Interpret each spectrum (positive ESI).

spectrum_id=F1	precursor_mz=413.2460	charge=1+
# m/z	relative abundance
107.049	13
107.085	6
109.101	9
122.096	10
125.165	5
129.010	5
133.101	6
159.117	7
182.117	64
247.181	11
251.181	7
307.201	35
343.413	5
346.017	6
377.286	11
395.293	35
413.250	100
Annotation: Small ions: 159.117 C12H15+, 133.101 C10H13+, 122.096 C8H12N+, 109.101 C8H13+, 107.085 C8H11+. No confident formula. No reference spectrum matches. Elutes at 204 s.

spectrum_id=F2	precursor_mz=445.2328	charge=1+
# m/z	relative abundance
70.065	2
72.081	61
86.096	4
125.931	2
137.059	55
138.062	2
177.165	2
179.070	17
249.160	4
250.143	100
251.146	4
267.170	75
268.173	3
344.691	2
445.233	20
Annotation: [M+H]+ of C24H32N2O6; best candidate, uncertain: JBIR-94, COc1cc(CCC(=O)NCCCCNC(=O)CCc2ccc(O)c(OC)c2)ccc1O. Likely class: Phenols. Estimated probability 0.70. Elutes at 203 s.
Peak assignments: 72.081 = C4H10N+; 86.096 = C5H12N+; 137.059 = C8H9O2+; 179.070 = C10H11O3+; 249.160 = C14H21N2O2+; 250.143 = C14H20NO3+; 267.170 = C14H23N2O3+; 445.233 = C24H33N2O6+ (precursor)
Structure candidates for C24H32N2O6 [M+H]+, most likely first: 70% JBIR-94, COc1cc(CCC(=O)NCCCCNC(=O)CCc2ccc(O)c(OC)c2)ccc1O; 30% other

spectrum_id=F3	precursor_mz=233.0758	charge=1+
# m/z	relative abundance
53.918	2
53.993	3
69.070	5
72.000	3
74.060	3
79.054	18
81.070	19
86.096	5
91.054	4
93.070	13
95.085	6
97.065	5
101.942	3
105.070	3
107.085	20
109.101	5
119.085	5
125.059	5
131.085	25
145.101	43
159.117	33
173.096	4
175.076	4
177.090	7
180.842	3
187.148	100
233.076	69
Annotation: Small ions: 145.101 C11H13+, 131.085 C10H11+, 107.085 C8H11+, 93.070 C7H9+, 81.070 C6H9+, 79.054 C6H7+. No confident formula. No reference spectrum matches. Elutes at 195 s.

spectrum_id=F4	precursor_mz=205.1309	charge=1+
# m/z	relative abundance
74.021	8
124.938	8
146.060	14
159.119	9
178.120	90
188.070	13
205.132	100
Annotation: Ion formula probably C10H18N2NaO+. Estimated probability 0.58. Elutes at 201 s.
Peak assignments: 178.120 = C9H17NNaO+ loss of HCN; 205.132 = C10H18N2NaO+ (precursor)

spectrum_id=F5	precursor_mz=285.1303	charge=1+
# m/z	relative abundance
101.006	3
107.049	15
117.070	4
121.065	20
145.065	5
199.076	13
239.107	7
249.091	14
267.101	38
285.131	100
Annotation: Reads as calcium adduct ion (CaC12H25N2OS+). Estimated probability 0.51. Elutes at 188 s.

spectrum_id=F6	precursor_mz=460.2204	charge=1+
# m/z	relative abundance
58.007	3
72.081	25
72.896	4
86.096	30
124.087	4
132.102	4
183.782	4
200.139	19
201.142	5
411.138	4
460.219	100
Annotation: Tentatively Dicoumaroyl Spermidine, O=C(C=Cc1ccc(O)cc1)NCCCCNCCCNC(=O)C=Cc1ccc(O)cc1 or a related isomer (C25H31N3O4, [M+Na]+). This ion alone may not settle the call. Estimated probability 0.60. Elutes at 182 s.
Peak assignments: 72.081 = C4H10N+; 86.096 = C5H12N+; 124.087 = C6H10N3+; 132.102 = C6H14NO2+; 200.139 = C9H18N3O2+; 460.219 = C25H31N3NaO4+ (precursor)

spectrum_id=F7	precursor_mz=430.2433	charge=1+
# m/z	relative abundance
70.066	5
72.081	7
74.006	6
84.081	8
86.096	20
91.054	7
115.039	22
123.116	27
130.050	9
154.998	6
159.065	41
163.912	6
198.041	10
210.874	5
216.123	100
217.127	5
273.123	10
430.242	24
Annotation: Likely COC(=O)CCC(=O)OCCN1C(C)(C)CC(OC(=O)CCC(=O)OC)CC1(C)C (C21H35NO8, [M+H]+). Estimated probability 0.74. Elutes at 187 s.
Peak assignments: 70.066 = C4H8N+; 72.081 = C4H10N+; 84.081 = C5H10N+ tetrahydropyridinium (piperidine type); 86.096 = C5H12N+; 91.054 = C7H7+; 115.039 = C5H7O3+ from *C(=O)CCC(=O)OC; 123.116 = C9H15+; 130.050 = C5H8NO3+; 159.065 = C7H11O4+ from *CCOC(=O)CCC(=O)OC; 216.123 = C10H18NO4+; 430.242 = C21H36NO8+ (precursor)
Structure candidates for C21H35NO8 [M+H]+, most likely first: 74% COC(=O)CCC(=O)OCCN1C(C)(C)CC(OC(=O)CCC(=O)OC)CC1(C)C; 26% other

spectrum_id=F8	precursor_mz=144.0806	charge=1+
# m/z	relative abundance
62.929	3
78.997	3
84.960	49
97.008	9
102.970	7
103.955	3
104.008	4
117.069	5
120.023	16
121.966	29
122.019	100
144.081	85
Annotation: The ion is C10H10N+. May be an in-source fragment. Some main peaks are unassigned, so the spectrum may be mixed. Elutes at 197 s.

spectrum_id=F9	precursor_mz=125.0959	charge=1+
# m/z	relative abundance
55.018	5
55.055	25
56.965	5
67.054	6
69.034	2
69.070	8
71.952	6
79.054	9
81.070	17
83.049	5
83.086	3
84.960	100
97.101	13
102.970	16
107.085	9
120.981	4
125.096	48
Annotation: C8H13O+; most likely C8H12O as [M+H]+. No structure assigned. Some main peaks are unassigned, so the spectrum may be mixed. Elutes at 195 s.

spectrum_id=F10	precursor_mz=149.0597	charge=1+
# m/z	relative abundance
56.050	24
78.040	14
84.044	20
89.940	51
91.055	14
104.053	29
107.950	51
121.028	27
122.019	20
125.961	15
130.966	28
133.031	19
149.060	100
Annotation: The ion is C9H9O2+. This scan alone may not settle the call. Elutes at 186 s.

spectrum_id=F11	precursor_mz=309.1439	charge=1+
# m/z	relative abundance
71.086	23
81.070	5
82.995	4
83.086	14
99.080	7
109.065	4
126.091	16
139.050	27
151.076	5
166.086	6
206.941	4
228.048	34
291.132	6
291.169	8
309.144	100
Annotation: C15H21N2O5+; most likely C15H20N2O5 as [M+H]+. No structure assigned. This scan alone may not settle the call. Estimated probability 0.89. Elutes at 187 s.
Peak assignments: 71.086 = C5H11+; 81.070 = C6H9+; 83.086 = C6H11+; 99.080 = C6H11O+; 109.065 = C7H9O+; 126.091 = C7H12NO+; 139.050 = C6H7N2O2+; 151.076 = C9H11O2+; 166.086 = C9H12NO2+; 291.132 = C15H19N2O4+ loss of H2O; 309.144 = C15H21N2O5+ (precursor)

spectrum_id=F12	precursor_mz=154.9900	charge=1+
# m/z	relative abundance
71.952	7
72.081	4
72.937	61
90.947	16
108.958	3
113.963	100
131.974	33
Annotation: Reads as inorganic or metal-containing ion. Estimated probability 0.80. Elutes at 202 s.

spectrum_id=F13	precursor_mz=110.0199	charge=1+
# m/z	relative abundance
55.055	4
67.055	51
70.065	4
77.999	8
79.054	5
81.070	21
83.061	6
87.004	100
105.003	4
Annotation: Reads as magnesium adduct ion (MgC2H4N3O+). This scan alone may not settle the call. Estimated probability 0.90. Elutes at 187 s.

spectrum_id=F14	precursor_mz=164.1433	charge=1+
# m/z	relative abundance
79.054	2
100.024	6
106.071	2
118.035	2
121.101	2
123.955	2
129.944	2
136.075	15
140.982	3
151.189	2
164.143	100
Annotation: The ion is C11H18N+. This scan alone may not settle the call. Elutes at 194 s.

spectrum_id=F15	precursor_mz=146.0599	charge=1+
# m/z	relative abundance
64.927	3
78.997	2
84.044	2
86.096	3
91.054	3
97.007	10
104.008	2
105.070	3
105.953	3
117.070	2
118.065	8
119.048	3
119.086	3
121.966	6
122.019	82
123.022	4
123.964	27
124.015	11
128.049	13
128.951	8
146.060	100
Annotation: The ion is C9H8NO+. Some main peaks are unassigned, so the spectrum may be mixed. Elutes at 192 s.

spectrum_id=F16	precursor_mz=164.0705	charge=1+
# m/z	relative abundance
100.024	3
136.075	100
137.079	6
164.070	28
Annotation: The ion is C9H10NO2+. This scan alone may not settle the call. Estimated probability 0.96. Elutes at 188 s.
Peak assignments: 136.075 = C8H10NO+ loss of CO; 164.070 = C9H10NO2+ (precursor)

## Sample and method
Sample origin: Rattus norvegicus
Instrument: Q Exactive
Sample: setting: site NY; method: C18 reverse phase, positive mode, Q Exactive; material: cecum; extract: 50% MeOH
Study: CMI - SEED - Cecum Metabolomics
Tags: rat, cecum, SEED, CMI
